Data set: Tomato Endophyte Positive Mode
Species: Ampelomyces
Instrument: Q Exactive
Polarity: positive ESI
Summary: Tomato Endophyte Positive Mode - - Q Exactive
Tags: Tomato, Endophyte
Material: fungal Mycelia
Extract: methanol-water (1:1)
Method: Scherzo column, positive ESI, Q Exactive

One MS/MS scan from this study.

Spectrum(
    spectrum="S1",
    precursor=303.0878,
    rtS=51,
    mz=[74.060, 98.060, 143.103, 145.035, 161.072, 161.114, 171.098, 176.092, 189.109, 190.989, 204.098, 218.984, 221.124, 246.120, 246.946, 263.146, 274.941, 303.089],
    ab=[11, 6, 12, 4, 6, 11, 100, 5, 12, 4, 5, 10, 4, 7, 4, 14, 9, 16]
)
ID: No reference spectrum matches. No confident formula. Fragments with one fitting formula: 98.060 C5H8NO+, 74.060 C3H8NO+.
